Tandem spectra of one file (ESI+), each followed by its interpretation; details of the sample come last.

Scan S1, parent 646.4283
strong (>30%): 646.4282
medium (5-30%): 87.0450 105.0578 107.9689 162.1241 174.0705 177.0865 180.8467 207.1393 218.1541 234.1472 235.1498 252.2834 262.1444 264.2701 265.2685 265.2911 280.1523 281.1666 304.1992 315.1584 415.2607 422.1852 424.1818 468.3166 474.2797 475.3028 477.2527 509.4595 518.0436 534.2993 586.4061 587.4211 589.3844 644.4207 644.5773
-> Neutral losses: C2H4O2 to 586.4061. By mass alone: 87.0450 C4H7O2+. tR 9.6 min.

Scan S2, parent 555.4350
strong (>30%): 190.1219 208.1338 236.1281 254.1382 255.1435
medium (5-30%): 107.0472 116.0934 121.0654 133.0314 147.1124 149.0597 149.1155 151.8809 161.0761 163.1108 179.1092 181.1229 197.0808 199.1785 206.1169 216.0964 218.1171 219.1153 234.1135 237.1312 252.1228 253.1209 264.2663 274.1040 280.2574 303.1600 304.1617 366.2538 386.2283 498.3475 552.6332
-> Best ion formula, uncertain: C31H59N2O6+. This ion alone may not settle the call. tR 9.7 min.

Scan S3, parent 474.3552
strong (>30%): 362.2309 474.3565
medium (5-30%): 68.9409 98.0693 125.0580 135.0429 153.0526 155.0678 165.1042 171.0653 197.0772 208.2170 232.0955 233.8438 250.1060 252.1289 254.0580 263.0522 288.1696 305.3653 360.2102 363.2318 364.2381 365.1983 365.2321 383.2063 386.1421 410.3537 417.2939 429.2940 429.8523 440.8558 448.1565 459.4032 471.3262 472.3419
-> Best ion formula, uncertain: C29H48NO4+. A better scan would help confirm this. tR 9.7 min.

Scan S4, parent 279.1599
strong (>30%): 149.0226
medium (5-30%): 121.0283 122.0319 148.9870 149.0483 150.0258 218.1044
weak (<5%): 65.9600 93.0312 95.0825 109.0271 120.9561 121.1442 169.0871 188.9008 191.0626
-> Likely formula C16H22O4 ([M+H]+, ion C16H23O4+). A better scan would help confirm this. tR 9.8 min.
Chance of each structure for C16H22O4 [M+H]+: 0.10 Diisobutyl phthalate, CC(C)COC(=O)c1ccccc1C(=O)OCC(C)C | 0.04 Dibutyl phthalate, CCCCOC(=O)c1ccccc1C(=O)OCCCC | 0.03 Octyl hydrogen phthalate, CCCCCCCCOC(=O)c1ccccc1C(=O)O | 0.83 not listed

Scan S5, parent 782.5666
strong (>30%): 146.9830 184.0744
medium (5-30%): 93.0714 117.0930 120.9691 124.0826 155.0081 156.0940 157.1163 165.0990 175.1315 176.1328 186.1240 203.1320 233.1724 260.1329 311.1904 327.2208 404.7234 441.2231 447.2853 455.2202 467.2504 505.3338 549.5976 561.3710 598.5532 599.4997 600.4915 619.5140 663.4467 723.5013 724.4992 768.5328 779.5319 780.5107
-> Likely formula C44H80NO8P ([M+H]+, ion C44H81NO8P+). A better scan would help confirm this. tR 9.9 min.

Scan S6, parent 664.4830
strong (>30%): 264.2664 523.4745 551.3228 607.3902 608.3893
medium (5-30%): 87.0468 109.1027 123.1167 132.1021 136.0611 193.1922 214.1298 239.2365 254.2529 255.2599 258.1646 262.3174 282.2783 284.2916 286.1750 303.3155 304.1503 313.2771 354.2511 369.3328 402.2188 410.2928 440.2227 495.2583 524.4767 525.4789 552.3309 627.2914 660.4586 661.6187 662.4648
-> By mass alone: 123.1167 C9H15+. tR 10.0 min.

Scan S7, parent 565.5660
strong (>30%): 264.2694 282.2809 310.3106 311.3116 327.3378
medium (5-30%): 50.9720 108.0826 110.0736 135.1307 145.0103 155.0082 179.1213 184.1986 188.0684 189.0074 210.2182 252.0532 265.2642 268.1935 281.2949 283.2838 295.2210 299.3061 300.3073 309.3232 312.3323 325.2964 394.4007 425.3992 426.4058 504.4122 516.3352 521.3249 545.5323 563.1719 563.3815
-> Tentatively N-[2-(hexadecanoylamino)ethyl]octadecanamide, CCCCCCCCCCCCCCCCCC(=O)NCCNC(=O)CCCCCCCCCCCCCCC or a related isomer (C36H72N2O2, [M+H]+). A better scan would help confirm this. tR 10.0 min.
Chance of each structure for C36H72N2O2 [M+H]+: 0.69 N-[2-(hexadecanoylamino)ethyl]octadecanamide, CCCCCCCCCCCCCCCCCC(=O)NCCNC(=O)CCCCCCCCCCCCCCC | 0.31 not listed

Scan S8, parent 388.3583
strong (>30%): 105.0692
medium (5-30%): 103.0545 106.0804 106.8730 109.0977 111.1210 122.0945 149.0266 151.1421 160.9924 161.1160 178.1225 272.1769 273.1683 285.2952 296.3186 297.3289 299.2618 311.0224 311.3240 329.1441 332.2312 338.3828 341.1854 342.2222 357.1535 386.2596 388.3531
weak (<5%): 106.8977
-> Composition C26H46NO+; not identified further. tR 10.1 min.

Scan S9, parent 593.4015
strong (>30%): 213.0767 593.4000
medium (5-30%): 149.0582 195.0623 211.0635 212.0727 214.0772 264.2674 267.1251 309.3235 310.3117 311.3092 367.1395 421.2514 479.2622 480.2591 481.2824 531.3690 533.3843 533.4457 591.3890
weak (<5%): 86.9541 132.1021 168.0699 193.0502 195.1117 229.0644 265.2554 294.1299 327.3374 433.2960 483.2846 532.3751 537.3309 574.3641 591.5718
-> Composition C32H58NaO8+; not identified further. A better scan would help confirm this. tR 10.1 min.

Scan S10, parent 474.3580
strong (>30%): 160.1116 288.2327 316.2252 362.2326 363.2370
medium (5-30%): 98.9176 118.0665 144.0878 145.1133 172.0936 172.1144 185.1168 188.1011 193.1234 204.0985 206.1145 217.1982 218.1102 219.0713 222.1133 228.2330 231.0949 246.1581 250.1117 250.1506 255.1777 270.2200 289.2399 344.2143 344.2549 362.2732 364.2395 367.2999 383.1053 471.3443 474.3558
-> Best ion formula, uncertain: C29H48NO4+. tR 10.3 min.

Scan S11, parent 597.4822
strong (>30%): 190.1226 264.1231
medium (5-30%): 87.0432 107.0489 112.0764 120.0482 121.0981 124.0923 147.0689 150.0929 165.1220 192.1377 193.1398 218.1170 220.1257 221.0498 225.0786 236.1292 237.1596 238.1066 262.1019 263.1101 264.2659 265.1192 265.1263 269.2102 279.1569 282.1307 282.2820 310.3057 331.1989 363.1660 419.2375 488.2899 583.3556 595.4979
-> Best ion formula, uncertain: C34H65N2O6+. This ion alone may not settle the call. tR 10.3 min.

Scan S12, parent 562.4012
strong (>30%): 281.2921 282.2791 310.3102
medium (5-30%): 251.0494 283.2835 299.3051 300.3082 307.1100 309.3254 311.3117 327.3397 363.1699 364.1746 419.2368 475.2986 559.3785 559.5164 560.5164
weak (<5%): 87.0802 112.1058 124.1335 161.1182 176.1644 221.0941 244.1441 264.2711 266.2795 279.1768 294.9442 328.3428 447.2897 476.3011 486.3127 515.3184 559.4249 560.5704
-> Peaks explained: 363.1699 C20H28O4P+, 310.3102 C20H40NO+, 282.2791 C18H36NO+. Best ion formula, uncertain: C33H57NO4P+. tR 10.4 min.
Chance of each structure for C33H53O4P [M+NH4]+: 0.12 bis(2,4-ditert-butylphenyl) pentyl phosphate, CCCCCOP(=O)(Oc1ccc(C(C)(C)C)cc1C(C)(C)C)Oc1ccc(C(C)(C)C)cc1C(C)(C)C | 0.88 not listed

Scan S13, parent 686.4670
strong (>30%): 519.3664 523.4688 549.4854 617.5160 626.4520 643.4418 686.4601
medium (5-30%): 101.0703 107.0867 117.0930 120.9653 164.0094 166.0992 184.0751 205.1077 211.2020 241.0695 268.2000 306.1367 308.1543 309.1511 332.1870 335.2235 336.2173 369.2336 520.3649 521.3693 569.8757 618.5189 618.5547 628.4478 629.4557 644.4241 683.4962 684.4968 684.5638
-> By mass alone: 107.0867 C8H11+, 101.0703 C4H9N2O+. tR 10.4 min.

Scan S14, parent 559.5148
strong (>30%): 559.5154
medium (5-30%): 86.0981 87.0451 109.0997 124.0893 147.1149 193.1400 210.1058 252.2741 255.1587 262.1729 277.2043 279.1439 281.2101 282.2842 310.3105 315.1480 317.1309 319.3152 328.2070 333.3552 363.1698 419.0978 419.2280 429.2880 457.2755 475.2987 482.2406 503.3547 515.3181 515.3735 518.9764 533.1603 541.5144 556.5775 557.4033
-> Best ion formula, uncertain: C34H68N2NaO2+. This ion alone may not settle the call. tR 10.4 min.

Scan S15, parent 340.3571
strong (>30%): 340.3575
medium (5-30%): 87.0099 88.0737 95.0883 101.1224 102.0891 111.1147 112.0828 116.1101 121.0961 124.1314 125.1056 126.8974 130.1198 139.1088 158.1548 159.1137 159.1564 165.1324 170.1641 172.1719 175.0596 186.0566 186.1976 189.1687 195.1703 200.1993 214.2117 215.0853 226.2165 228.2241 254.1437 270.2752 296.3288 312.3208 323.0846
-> Best ion formula, uncertain: C22H46NO+. tR 10.7 min.

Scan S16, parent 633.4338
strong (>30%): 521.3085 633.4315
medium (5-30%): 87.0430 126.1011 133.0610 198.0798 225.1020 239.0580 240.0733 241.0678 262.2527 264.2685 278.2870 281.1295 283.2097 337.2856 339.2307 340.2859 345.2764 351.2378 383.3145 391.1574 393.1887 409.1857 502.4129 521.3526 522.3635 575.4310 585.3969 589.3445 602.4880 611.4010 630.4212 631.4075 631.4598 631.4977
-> Best ion formula, uncertain: C35H62NaO8+. This ion alone may not settle the call. tR 10.8 min.

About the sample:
Source given for the study: Homo sapiens
Instrument: maXis
Preparation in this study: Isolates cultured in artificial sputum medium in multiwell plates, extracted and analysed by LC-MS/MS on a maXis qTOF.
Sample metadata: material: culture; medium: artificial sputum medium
Study: CF Strains ASM Media
